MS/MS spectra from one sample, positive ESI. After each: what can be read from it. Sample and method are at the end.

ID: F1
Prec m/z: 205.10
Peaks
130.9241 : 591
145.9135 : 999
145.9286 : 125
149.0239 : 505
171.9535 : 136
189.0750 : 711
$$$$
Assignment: Likely inorganic or metal-containing ion. This scan alone may not settle the call. Eluted at 43 s.

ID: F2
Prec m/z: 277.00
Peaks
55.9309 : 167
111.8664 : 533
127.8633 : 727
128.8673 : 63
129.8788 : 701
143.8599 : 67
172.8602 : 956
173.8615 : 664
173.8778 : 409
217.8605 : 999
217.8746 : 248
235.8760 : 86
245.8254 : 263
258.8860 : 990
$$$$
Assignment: Likely inorganic or metal-containing ion. Eluted at 43 s.

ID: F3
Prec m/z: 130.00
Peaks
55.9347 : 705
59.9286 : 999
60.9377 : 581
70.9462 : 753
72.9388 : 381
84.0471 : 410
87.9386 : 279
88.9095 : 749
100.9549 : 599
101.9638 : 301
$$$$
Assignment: Likely inorganic or metal-containing ion. Eluted at 43 s.

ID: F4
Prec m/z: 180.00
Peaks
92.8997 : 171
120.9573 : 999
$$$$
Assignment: Likely inorganic or metal-containing ion. This scan alone may not settle the call. Eluted at 43 s.

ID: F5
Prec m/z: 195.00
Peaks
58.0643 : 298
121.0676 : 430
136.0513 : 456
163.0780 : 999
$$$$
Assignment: Likely inorganic or metal-containing ion. This scan alone may not settle the call. Eluted at 44 s.

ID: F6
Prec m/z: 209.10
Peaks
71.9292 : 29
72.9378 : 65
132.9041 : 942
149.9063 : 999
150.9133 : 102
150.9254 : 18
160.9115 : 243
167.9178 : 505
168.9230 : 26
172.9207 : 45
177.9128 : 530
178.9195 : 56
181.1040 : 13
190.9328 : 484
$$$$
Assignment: Likely inorganic or metal-containing ion. Eluted at 44 s.

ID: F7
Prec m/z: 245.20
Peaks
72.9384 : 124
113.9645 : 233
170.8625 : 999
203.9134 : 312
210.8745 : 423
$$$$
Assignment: Likely inorganic or metal-containing ion. This scan alone may not settle the call. Eluted at 44 s.

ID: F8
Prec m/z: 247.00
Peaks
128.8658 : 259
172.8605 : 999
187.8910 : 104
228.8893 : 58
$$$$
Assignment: Likely inorganic or metal-containing ion. Eluted at 44 s.

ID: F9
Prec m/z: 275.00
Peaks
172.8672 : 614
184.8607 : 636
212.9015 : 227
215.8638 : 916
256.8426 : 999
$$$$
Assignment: Likely inorganic or metal-containing ion. This scan alone may not settle the call. Eluted at 44 s.

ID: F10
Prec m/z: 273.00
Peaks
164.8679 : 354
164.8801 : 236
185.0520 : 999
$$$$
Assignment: Likely inorganic or metal-containing ion. This scan alone may not settle the call. Eluted at 44 s.

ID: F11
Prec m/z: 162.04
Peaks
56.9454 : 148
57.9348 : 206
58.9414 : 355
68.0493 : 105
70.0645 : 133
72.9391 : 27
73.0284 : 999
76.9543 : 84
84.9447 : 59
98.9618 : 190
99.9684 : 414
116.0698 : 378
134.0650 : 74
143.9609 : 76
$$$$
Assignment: By mass alone: 73.0284 C3H5O2+. Eluted at 44 s.

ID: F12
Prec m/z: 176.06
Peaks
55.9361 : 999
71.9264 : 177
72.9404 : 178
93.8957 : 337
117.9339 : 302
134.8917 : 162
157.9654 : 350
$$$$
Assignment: Likely inorganic or metal-containing ion. Eluted at 44 s.

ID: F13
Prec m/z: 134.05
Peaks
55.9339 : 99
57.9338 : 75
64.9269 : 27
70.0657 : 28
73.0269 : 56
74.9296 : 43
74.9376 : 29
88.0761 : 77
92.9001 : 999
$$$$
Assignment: Likely inorganic or metal-containing ion. Eluted at 45 s.

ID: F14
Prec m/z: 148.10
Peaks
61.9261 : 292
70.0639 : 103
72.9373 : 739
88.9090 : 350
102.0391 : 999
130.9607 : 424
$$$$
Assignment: Likely inorganic or metal-containing ion. This scan alone may not settle the call. Eluted at 45 s.

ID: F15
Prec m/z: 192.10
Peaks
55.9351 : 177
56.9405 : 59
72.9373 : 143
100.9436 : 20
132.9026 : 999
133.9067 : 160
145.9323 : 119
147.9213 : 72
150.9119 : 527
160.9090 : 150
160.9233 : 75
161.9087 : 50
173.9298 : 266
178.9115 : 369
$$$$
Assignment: Likely inorganic or metal-containing ion. Eluted at 45 s.

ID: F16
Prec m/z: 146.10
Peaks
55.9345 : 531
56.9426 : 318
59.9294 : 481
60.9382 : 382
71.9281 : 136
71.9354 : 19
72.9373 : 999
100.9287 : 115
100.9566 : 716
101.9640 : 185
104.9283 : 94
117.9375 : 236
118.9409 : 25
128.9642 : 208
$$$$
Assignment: Likely inorganic or metal-containing ion. Eluted at 45 s.

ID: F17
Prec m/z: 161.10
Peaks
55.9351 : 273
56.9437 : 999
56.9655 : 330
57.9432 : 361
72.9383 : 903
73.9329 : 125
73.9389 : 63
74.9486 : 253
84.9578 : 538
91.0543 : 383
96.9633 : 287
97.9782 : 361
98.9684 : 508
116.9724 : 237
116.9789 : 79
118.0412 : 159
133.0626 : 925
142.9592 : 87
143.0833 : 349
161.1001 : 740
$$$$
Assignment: Likely inorganic or metal-containing ion. This scan alone may not settle the call. Eluted at 45 s.

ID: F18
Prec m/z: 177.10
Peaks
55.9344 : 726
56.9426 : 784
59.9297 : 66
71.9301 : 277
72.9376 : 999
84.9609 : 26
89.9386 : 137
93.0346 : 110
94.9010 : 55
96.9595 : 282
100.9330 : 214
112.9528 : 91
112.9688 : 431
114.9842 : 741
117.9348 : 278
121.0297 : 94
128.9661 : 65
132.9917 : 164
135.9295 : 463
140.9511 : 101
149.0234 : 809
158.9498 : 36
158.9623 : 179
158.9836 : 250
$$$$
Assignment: Likely inorganic or metal-containing ion. Eluted at 45 s.

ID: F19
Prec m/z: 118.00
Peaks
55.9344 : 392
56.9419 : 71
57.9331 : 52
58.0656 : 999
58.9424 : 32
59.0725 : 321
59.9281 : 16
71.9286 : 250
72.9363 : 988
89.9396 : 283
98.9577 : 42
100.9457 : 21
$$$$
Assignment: Likely inorganic or metal-containing ion. Eluted at 46 s.

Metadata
Sample origin: Mus musculus
Mass spectrometer: ABI Sciex 5600 TripleTOF
Genotype: Ahr heterozygous (Ahr+/-)
Treatment: none (chow diet)
Material: serum
Run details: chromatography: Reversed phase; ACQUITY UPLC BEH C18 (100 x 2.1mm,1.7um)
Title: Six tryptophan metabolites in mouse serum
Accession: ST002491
